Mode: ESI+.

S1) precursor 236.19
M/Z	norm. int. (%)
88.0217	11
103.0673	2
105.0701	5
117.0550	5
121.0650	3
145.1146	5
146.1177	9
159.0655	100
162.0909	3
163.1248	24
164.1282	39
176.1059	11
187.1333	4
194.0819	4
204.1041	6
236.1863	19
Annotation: Unassigned. Eluted at 6.9 min.

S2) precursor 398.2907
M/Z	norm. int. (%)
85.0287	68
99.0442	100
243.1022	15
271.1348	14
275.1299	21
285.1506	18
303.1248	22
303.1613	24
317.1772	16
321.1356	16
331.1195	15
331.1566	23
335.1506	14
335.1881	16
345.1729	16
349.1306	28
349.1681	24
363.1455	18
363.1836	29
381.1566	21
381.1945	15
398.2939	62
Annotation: Fragments with one fitting formula: 99.0442 C5H7O2+, 85.0287 C4H5O2+. Eluted at 7.4 min.

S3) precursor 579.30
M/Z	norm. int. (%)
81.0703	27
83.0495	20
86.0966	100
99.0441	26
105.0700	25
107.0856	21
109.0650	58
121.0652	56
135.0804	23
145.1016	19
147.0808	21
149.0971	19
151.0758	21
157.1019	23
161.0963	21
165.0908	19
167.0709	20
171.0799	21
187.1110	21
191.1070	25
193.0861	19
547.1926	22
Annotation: Fragments with one fitting formula: 167.0709 C9H11O3+, 157.1019 C12H13+, 145.1016 C11H13+, 135.0804 C9H11O+, 121.0652 C8H9O+, 109.0650 C7H9O+, 107.0856 C8H11+, 105.0700 C8H9+, 99.0441 C5H7O2+, 86.0966 C5H12N+, 83.0495 C5H7O+, 81.0703 C6H9+. Often a marker: 86.0966 (leucine or isoleucine immonium); isomers are possible. Eluted at 7.1 min.

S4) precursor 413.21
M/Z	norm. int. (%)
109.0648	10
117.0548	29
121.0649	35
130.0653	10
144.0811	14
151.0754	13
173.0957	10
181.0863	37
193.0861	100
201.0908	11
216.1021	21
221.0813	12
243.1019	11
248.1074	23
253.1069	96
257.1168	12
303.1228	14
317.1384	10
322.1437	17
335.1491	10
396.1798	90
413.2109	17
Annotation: Fragments with one fitting formula: 144.0811 C10H10N+, 130.0653 C9H8N+, 121.0649 C8H9O+, 117.0548 C5H9O3+, 109.0648 C7H9O+. Eluted at 6.9 min.

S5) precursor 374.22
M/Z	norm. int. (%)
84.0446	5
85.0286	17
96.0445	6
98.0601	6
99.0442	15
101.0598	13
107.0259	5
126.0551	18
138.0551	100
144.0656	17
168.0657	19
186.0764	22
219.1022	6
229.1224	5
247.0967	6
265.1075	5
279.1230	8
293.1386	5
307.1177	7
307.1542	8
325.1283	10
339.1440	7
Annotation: Fragments with one fitting formula: 168.0657 C8H10NO3+, 144.0656 C6H10NO3+, 138.0551 C7H8NO2+, 126.0551 C6H8NO2+, 101.0598 C5H9O2+, 99.0442 C5H7O2+, 98.0601 C5H8NO+, 96.0445 C5H6NO+, 85.0286 C4H5O2+. Eluted at 6.8 min.

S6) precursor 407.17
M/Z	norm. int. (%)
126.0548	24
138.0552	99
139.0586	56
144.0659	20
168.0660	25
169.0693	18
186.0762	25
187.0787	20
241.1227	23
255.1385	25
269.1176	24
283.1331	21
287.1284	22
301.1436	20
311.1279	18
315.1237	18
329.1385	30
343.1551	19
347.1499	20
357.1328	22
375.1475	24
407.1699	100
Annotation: Fragments with one fitting formula: 168.0660 C8H10NO3+, 144.0659 C6H10NO3+, 138.0552 C7H8NO2+. Eluted at 6.8 min.

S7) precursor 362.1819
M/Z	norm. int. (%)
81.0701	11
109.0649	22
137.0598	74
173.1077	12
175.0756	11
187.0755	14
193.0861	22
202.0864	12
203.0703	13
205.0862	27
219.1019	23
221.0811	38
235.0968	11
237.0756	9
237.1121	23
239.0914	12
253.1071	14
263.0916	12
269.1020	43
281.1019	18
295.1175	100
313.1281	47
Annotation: Probably not a sample metabolite as such: calcium adduct ion, CaC16H34O4S+. Estimated probability 0.63. Eluted at 7.1 min.

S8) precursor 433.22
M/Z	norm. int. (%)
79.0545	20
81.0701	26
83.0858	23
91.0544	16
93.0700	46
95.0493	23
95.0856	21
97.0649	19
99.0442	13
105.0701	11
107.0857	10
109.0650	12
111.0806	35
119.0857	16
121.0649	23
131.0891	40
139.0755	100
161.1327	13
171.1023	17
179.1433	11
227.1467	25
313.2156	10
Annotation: Fragments with one fitting formula: 171.1023 C9H15O3+, 161.1327 C12H17+, 121.0649 C8H9O+, 119.0857 C9H11+, 111.0806 C7H11O+, 109.0650 C7H9O+, 107.0857 C8H11+, 105.0701 C8H9+, 99.0442 C5H7O2+, 97.0649 C6H9O+, 95.0856 C7H11+, 95.0493 C6H7O+, 93.0700 C7H9+, 91.0544 C7H7+, 83.0858 C6H11+, 81.0701 C6H9+, 79.0545 C6H7+. Often a marker: 91.0544 (benzyl or tropylium); isomers are possible. Eluted at 7.3 min.

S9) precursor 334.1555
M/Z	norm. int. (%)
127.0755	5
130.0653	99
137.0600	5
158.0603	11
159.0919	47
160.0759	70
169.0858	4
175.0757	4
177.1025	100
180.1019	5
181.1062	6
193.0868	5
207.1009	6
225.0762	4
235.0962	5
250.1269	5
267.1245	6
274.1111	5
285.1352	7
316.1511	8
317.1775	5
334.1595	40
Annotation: Fragments with one fitting formula: 159.0919 C10H11N2+, 130.0653 C9H8N+, 127.0755 C7H11O2+. Often a marker: 159.0919 (tryptophan immonium), 130.0653 (indole methylene); isomers are possible. Eluted at 6.8 min.

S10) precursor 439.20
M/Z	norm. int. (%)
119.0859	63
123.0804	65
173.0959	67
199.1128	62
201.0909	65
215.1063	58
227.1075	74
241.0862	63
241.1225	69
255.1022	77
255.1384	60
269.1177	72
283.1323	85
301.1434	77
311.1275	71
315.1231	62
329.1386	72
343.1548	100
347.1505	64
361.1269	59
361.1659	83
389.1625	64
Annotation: Probably not a sample metabolite as such: calcium adduct ion, CaC18H38NO6Cl+. Estimated probability 0.61. Eluted at 6.8 min.

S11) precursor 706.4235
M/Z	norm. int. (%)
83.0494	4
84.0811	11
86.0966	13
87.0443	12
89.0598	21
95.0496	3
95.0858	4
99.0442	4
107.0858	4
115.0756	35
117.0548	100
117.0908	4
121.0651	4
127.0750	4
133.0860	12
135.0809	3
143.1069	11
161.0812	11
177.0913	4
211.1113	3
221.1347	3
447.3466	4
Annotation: Fragments with one fitting formula: 161.0812 C7H13O4+, 143.1069 C8H15O2+, 133.0860 C6H13O3+, 117.0548 C5H9O3+, 115.0756 C6H11O2+, 89.0598 C4H9O2+, 87.0443 C4H7O2+, 86.0966 C5H12N+, 84.0811 C5H10N+. Often a marker: 89.0598 (polyethylene glycol unit); isomers are possible. Eluted at 7.3 min.

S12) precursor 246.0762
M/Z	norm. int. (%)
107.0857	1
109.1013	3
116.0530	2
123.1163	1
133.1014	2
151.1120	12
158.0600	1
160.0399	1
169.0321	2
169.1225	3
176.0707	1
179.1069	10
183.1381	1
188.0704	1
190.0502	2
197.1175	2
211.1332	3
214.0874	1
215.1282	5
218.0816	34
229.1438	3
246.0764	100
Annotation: No annotation. Eluted at 7.4 min.

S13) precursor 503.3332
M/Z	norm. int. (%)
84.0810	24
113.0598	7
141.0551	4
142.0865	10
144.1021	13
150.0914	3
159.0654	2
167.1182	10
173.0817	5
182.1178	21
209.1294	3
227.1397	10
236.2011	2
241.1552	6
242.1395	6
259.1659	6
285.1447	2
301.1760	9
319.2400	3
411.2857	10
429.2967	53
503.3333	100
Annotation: Fragments with one fitting formula: 167.1182 C9H15N2O+, 150.0914 C9H12NO+, 144.1021 C7H14NO2+, 142.0865 C7H12NO2+, 141.0551 C7H9O3+, 113.0598 C6H9O2+, 84.0810 C5H10N+. Often a marker: 84.0810 (lysine or pipecolate immonium); isomers are possible. Eluted at 7.4 min.

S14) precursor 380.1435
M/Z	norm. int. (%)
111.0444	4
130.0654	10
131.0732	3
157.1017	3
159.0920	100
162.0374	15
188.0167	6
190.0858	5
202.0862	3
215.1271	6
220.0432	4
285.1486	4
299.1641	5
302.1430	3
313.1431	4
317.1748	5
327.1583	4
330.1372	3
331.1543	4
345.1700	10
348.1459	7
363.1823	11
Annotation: Fragments with one fitting formula: 159.0920 C10H11N2+, 130.0654 C9H8N+. Often a marker: 159.0920 (tryptophan immonium); isomers are possible. Eluted at 7.3 min.

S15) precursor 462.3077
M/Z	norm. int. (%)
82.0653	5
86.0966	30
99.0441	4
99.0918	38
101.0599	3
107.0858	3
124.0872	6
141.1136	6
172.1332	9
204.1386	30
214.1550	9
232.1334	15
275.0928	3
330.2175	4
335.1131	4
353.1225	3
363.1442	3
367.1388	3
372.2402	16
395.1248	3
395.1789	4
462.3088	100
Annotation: Fragments with one fitting formula: 141.1136 C6H13N4+, 124.0872 C6H10N3+, 107.0858 C8H11+, 101.0599 C5H9O2+, 99.0918 C5H11N2+, 99.0441 C5H7O2+, 86.0966 C5H12N+, 82.0653 C5H8N+. Often a marker: 86.0966 (leucine or isoleucine immonium); isomers are possible. Eluted at 6.8 min.

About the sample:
Source given for the study: environmental samples
Mass spectrometer: Q Exactive
Preparation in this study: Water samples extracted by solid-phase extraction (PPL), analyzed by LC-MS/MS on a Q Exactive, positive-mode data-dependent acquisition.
Setting: coral reef, Moorea
Material: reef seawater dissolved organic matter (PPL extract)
Extract: solid-phase extraction (PPL)
Study: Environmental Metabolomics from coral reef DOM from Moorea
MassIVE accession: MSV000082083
